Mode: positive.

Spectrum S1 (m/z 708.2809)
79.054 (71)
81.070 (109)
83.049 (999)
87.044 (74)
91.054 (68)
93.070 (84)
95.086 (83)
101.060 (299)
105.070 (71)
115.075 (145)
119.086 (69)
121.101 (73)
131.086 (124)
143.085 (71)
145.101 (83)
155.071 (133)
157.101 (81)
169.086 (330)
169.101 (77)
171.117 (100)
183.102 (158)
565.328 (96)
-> By mass alone: 171.117 C13H15+, 169.101 C13H13+, 157.101 C12H13+, 155.071 C8H11O3+, 145.101 C11H13+, 143.085 C11H11+, 131.086 C10H11+, 121.101 C9H13+, 119.086 C9H11+, 115.075 C6H11O2+, 105.070 C8H9+, 101.060 C5H9O2+, 95.086 C7H11+, 93.070 C7H9+, 91.054 C7H7+, 87.044 C4H7O2+, 83.049 C5H7O+, 81.070 C6H9+, 79.054 C6H7+. Ranked ion formulas (unconfirmed): C41H42NO10+ 0.49. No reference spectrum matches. RT = 5.2 min

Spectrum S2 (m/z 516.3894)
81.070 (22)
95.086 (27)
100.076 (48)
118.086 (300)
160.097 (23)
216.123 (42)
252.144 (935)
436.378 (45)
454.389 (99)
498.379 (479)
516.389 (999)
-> Tentatively LDGCC 18:1, CCCCCCCCC=CCCCCCCCC(=O)OCC(O)COC(OCC[N+](C)(C)C)C(=O)[O-] or a related isomer (C28H53NO7, [M+H]+). RT = 5.4 min.
Fragment ions: 516.389 C28H54NO7+ precursor | 498.379 C28H52NO6+ (H2O lost) | 454.389 C27H52NO4+ (CH2O3 lost) | 436.378 C27H50NO3+ (CH4O4 lost) | 252.144 C10H22NO6+ | 216.123 C10H18NO4+ | 118.086 C5H12NO2+ | 100.076 C5H10NO+
Chance of each structure for C28H53NO7 [M+H]+: LDGCC 18:1, CCCCCCCCC=CCCCCCCCC(=O)OCC(O)COC(OCC[N+](C)(C)C)C(=O)[O-] (28%) | other (72%)

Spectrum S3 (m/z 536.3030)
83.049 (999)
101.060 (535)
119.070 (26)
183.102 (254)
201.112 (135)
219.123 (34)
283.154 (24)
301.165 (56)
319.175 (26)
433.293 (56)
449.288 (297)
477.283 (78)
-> By mass alone: 101.060 C5H9O2+, 83.049 C5H7O+. No confident formula. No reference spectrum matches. RT = 4.5 min

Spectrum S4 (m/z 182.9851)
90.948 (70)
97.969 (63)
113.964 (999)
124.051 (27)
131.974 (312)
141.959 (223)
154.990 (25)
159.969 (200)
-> Reads as inorganic or metal-containing ion. RT = 4.6 min

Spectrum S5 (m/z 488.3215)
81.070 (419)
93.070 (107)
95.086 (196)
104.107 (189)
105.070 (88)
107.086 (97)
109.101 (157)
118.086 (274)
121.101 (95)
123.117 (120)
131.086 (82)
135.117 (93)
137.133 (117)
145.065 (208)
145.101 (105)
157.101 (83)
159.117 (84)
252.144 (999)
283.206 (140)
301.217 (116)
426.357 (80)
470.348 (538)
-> Ion formula probably C25H46NO8+. RT = 4.8 min.
Fragment ions: 252.144 C10H22NO6+ | 159.117 C12H15+ | 157.101 C12H13+ | 145.101 C11H13+ | 145.065 C10H9O+ | 137.133 C10H17+ | 135.117 C10H15+ | 131.086 C10H11+ | 123.117 C9H15+ | 121.101 C9H13+ | 118.086 C5H12NO2+ | 109.101 C8H13+ | 107.086 C8H11+ | 105.070 C8H9+ | 104.107 C5H14NO+ | 95.086 C7H11+ | 93.070 C7H9+ | 81.070 C6H9+

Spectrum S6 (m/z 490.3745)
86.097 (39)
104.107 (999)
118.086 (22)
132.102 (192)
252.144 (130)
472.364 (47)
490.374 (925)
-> Likely LDGCC 16:0, CCCCCCCCCCCCCCCC(=O)OCC(O)COC(OCC[N+](C)(C)C)C(=O)[O-] or a close isomer (C26H51NO7, [M+H]+). RT = 5.1 min.
Fragment ions: 490.374 C26H52NO7+ precursor | 472.364 C26H50NO6+ (H2O lost) | 252.144 C10H22NO6+ | 132.102 C6H14NO2+ | 104.107 C5H14NO+
Chance of each structure for C26H51NO7 [M+H]+: LDGCC 16:0, CCCCCCCCCCCCCCCC(=O)OCC(O)COC(OCC[N+](C)(C)C)C(=O)[O-] (36%) | other (64%)

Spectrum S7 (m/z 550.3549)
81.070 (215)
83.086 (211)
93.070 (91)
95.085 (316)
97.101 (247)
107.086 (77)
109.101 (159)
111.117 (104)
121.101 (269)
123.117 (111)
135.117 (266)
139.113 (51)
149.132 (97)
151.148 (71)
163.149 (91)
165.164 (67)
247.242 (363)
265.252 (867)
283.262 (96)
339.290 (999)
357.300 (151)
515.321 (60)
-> By mass alone: 165.164 C12H21+, 163.149 C12H19+, 151.148 C11H19+, 149.132 C11H17+, 139.113 C9H15O+, 135.117 C10H15+, 123.117 C9H15+, 121.101 C9H13+, 111.117 C8H15+, 109.101 C8H13+, 107.086 C8H11+, 97.101 C7H13+, 95.085 C7H11+, 93.070 C7H9+, 83.086 C6H11+, 81.070 C6H9+. Ranked ion formulas (unconfirmed): C34H48NO5+ 0.20. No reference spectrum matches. RT = 5.4 min

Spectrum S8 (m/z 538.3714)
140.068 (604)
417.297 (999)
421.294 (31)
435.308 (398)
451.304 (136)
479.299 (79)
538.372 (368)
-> Likely formula C28H53NO7 ([M+Na]+, ion C28H53NNaO7+). RT = 5.3 min.
Fragment ions: 538.372 C28H53NNaO7+ precursor | 479.299 C25H44NaO7+ (C3H9N lost) | 435.308 C24H44NaO5+ (C4H9NO2 lost) | 417.297 C24H42NaO4+ (C4H11NO3 lost) | 140.068 C5H11NNaO2+

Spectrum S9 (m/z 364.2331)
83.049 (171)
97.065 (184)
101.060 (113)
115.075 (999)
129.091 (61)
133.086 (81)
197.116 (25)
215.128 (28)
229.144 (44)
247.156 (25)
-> Ion formula probably C17H34NO7+. RT = 4.4 min.
Fragment ions: 229.144 C12H21O4+ (C5H13NO3 lost) | 133.086 C6H13O3+ | 129.091 C7H13O2+ | 115.075 C6H11O2+ | 101.060 C5H9O2+ | 97.065 C6H9O+ | 83.049 C5H7O+

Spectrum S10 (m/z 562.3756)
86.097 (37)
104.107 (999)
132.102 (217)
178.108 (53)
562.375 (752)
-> Tentatively LDGCC 22:6, CCC=CCC=CCC=CCC=CCC=CCC=CCCC(=O)OCC(O)COC(OCC[N+](C)(C)C)C(=O)[O-] or a related isomer (C32H51NO7, [M+H]+). Likely class: Glycerolipids. RT = 4.8 min.
Fragment ions: 562.375 C32H52NO7+ precursor | 178.108 C7H16NO4+ | 132.102 C6H14NO2+ | 104.107 C5H14NO+
Chance of each structure for C32H51NO7 [M+H]+: LDGCC 22:6, CCC=CCC=CCC=CCC=CCC=CCC=CCCC(=O)OCC(O)COC(OCC[N+](C)(C)C)C(=O)[O-] (66%) | CCC=CCC=CCC=CCC=CCC=CCC=CCCC(=O)OC(CO)COC(OCC[N+](C)(C)C)C(=O)[O-] (in silico) (3%) | other (31%)

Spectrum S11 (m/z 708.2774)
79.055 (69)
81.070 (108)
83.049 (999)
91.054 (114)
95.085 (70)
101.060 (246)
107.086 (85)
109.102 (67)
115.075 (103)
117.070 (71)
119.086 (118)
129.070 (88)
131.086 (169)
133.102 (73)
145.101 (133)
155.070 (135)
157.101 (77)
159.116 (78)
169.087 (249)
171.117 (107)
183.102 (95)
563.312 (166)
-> By mass alone: 171.117 C13H15+, 157.101 C12H13+, 155.070 C8H11O3+, 145.101 C11H13+, 133.102 C10H13+, 131.086 C10H11+, 129.070 C10H9+, 119.086 C9H11+, 117.070 C9H9+, 115.075 C6H11O2+, 109.102 C8H13+, 107.086 C8H11+, 101.060 C5H9O2+, 95.085 C7H11+, 91.054 C7H7+, 83.049 C5H7O+, 81.070 C6H9+, 79.055 C6H7+. No confident formula. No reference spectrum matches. RT = 5.2 min

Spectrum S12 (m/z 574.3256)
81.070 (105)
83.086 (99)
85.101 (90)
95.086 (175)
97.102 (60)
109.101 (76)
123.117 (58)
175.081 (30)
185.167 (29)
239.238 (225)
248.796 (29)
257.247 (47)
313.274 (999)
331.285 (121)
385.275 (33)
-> A weak lead: SQMG 16:0, C25H48O11S, [M+NH4]+. RT = 5.1 min.
Fragment ions: 331.285 C19H39O4+ | 313.274 C19H37O3+ | 257.247 C16H33O2+ | 239.238 C16H31O+ | 123.117 C9H15+ | 109.101 C8H13+ | 97.102 C7H13+ | 95.086 C7H11+ | 85.101 C6H13+ | 83.086 C6H11+ | 81.070 C6H9+

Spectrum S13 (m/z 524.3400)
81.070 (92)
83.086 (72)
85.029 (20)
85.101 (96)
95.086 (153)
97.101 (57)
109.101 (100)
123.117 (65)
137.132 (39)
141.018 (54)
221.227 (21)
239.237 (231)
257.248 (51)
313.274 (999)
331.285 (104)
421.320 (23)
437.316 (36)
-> By mass alone: 123.117 C9H15+, 109.101 C8H13+, 97.101 C7H13+, 95.086 C7H11+, 85.101 C6H13+, 83.086 C6H11+, 81.070 C6H9+. Ranked ion formulas (unconfirmed): C29H50NO5S+ 0.47; C32H46NO5+ 0.11. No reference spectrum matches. RT = 5.4 min

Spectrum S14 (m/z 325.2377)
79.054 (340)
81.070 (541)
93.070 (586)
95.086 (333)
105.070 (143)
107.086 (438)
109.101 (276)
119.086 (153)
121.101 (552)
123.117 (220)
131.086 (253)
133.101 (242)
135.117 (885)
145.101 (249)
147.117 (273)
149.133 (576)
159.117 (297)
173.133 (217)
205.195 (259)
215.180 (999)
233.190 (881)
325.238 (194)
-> Probably MG 16:3, C19H32O4, as [M+H]+. RT = 4.4 min.
Fragment ions: 325.238 C19H33O4+ precursor | 233.190 C16H25O+ (C3H8O3 lost) | 215.180 C16H23+ (C3H10O4 lost) | 205.195 C15H25+ (C4H8O4 lost) | 173.133 C13H17+ (C6H16O4 lost) | 159.117 C12H15+ (C7H18O4 lost) | 149.133 C11H17+ (C8H16O4 lost) | 147.117 C11H15+ (C8H18O4 lost) | 145.101 C11H13+ (C8H20O4 lost) | 135.117 C10H15+ (C9H18O4 lost) | 133.101 C10H13+ (C9H20O4 lost) | 131.086 C10H11+ (C9H22O4 lost) | 123.117 C9H15+ | 121.101 C9H13+ | 119.086 C9H11+ | 109.101 C8H13+ | 107.086 C8H11+ | 105.070 C8H9+ | 95.086 C7H11+ | 93.070 C7H9+ | 81.070 C6H9+ | 79.054 C6H7+

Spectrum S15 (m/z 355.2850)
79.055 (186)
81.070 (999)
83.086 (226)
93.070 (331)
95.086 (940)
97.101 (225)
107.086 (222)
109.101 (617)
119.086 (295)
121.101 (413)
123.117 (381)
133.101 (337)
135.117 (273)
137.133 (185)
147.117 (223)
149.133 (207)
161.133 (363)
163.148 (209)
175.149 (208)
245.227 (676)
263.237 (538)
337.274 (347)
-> Likely formula C21H38O4 ([M+H]+, ion C21H39O4+). RT = 4.9 min.
Fragment ions: 337.274 C21H37O3+ (H2O lost) | 263.237 C18H31O+ (C3H8O3 lost) | 245.227 C18H29+ (C3H10O4 lost) | 175.149 C13H19+ (C8H20O4 lost) | 163.148 C12H19+ (C9H20O4 lost) | 161.133 C12H17+ (C9H22O4 lost) | 149.133 C11H17+ | 147.117 C11H15+ | 137.133 C10H17+ | 135.117 C10H15+ | 133.101 C10H13+ | 123.117 C9H15+ | 121.101 C9H13+ | 119.086 C9H11+ | 109.101 C8H13+ | 107.086 C8H11+ | 97.101 C7H13+ | 95.086 C7H11+ | 93.070 C7H9+ | 83.086 C6H11+ | 81.070 C6H9+ | 79.055 C6H7+

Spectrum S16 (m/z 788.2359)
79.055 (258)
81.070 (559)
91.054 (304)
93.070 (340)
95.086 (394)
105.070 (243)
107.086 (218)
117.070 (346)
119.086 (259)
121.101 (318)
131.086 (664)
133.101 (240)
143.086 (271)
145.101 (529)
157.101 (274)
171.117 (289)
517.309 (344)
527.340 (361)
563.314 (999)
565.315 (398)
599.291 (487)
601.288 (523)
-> By mass alone: 171.117 C13H15+, 157.101 C12H13+, 145.101 C11H13+, 143.086 C11H11+, 133.101 C10H13+, 131.086 C10H11+, 121.101 C9H13+, 119.086 C9H11+, 117.070 C9H9+, 107.086 C8H11+, 105.070 C8H9+, 95.086 C7H11+, 93.070 C7H9+, 91.054 C7H7+, 81.070 C6H9+, 79.055 C6H7+. Possible markers: 91.054 (benzyl or tropylium). No confident formula. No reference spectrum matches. RT = 4.9 min

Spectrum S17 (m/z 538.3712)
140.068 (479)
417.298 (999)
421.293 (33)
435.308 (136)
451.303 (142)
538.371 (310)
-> Ion formula probably C28H53NNaO7+. This scan alone may not settle the call. RT = 5.4 min.
Fragment ions: 538.371 C28H53NNaO7+ precursor | 451.303 C24H44NaO6+ (C4H9NO lost) | 435.308 C24H44NaO5+ (C4H9NO2 lost) | 417.298 C24H42NaO4+ (C4H11NO3 lost) | 140.068 C5H11NNaO2+

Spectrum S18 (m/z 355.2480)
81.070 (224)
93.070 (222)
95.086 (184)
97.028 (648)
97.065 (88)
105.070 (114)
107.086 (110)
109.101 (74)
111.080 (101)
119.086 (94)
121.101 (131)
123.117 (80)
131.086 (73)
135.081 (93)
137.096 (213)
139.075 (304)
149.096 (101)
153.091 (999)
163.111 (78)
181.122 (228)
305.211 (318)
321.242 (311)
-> Likely formula C20H34O5 ([M+H]+, ion C20H35O5+). RT = 5.4 min.
Fragment ions: 305.211 C19H29O3+ (CH6O2 lost) | 181.122 C11H17O2+ (C9H18O3 lost) | 163.111 C11H15O+ (C9H20O4 lost) | 153.091 C9H13O2+ | 149.096 C10H13O+ | 139.075 C8H11O2+ | 137.096 C9H13O+ | 135.081 C9H11O+ | 131.086 C10H11+ | 123.117 C9H15+ | 121.101 C9H13+ | 119.086 C9H11+ | 111.080 C7H11O+ | 109.101 C8H13+ | 107.086 C8H11+ | 105.070 C8H9+ | 97.065 C6H9O+ | 97.028 C5H5O2+ | 95.086 C7H11+ | 93.070 C7H9+ | 81.070 C6H9+

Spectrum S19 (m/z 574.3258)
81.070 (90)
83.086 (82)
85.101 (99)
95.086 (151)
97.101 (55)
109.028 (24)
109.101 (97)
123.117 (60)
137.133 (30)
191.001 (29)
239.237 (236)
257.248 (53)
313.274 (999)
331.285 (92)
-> A weak lead: SQMG 16:0, C25H48O11S, [M+NH4]+. RT = 4.8 min.
Fragment ions: 331.285 C19H39O4+ | 313.274 C19H37O3+ | 257.248 C16H33O2+ | 239.237 C16H31O+ | 123.117 C9H15+ | 109.101 C8H13+ | 97.101 C7H13+ | 95.086 C7H11+ | 85.101 C6H13+ | 83.086 C6H11+ | 81.070 C6H9+

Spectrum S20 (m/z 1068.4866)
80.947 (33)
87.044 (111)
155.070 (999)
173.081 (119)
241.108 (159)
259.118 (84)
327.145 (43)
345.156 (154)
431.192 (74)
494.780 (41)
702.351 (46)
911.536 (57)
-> Likely formula C48H74O25 ([M+NH4]+, ion C48H78NO25+). RT = 4.9 min.
Fragment ions: 431.192 C20H31O10+ | 345.156 C16H25O8+ | 327.145 C16H23O7+ | 259.118 C12H19O6+ | 241.108 C12H17O5+ | 173.081 C8H13O4+ | 155.070 C8H11O3+ | 87.044 C4H7O2+
Chance of each structure for C48H74O25 [M+NH4]+: CC(O)CC(=O)OC(C)CC(=O)OC(C)CC(=O)OC(C)CC(=O)OC(C)CC(=O)OC(C)CC(=O)OC(C)CC(=O)OC(C)CC(=O)OC(C)CC(=O)OC(C)CC(=O)OC(C)CC(=O)OC(C)CC(=O)O (in silico) (21%) | other (79%)

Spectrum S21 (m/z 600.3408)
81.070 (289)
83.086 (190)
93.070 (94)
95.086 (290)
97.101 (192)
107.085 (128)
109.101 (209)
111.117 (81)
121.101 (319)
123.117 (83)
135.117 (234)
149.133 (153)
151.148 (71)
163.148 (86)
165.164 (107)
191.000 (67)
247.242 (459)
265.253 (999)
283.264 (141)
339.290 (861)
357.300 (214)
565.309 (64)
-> A weak lead: SQMG 18:1, C27H50O11S, [M+NH4]+. RT = 5.0 min.
Fragment ions: 357.300 C21H41O4+ | 339.290 C21H39O3+ | 283.264 C18H35O2+ | 265.253 C18H33O+ | 247.242 C18H31+ | 191.000 C6H7O5S+ | 165.164 C12H21+ | 163.148 C12H19+ | 151.148 C11H19+ | 149.133 C11H17+ | 135.117 C10H15+ | 123.117 C9H15+ | 121.101 C9H13+ | 111.117 C8H15+ | 109.101 C8H13+ | 107.085 C8H11+ | 97.101 C7H13+ | 95.086 C7H11+ | 93.070 C7H9+ | 83.086 C6H11+ | 81.070 C6H9+

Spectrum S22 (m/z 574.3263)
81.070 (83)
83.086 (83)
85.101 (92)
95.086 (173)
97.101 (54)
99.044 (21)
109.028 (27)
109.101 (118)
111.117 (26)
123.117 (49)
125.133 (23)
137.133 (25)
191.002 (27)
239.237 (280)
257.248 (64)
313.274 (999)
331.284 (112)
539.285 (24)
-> A weak lead: SQMG 16:0, C25H48O11S, [M+NH4]+. RT = 5.0 min.
Fragment ions: 331.284 C19H39O4+ | 313.274 C19H37O3+ | 257.248 C16H33O2+ | 239.237 C16H31O+ | 123.117 C9H15+ | 109.101 C8H13+ | 97.101 C7H13+ | 95.086 C7H11+ | 85.101 C6H13+ | 83.086 C6H11+ | 81.070 C6H9+

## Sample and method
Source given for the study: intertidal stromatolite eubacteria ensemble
Instrument: Q Exactive
Study design: Stromatolite substrate cores from an intertidal barrage pool were sampled in triplicate at flagged sites over two days, with a few samples from a second site. The study profiles metabolites by depth in the core and by pool region, paired with water DOM samples.
Preparation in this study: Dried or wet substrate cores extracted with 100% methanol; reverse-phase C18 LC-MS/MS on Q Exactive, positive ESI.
This injection: extract: methanol (100%); material: stromatolite substrate core; method: C18 reverse phase, positive ESI, Q Exactive; core depth: top
Data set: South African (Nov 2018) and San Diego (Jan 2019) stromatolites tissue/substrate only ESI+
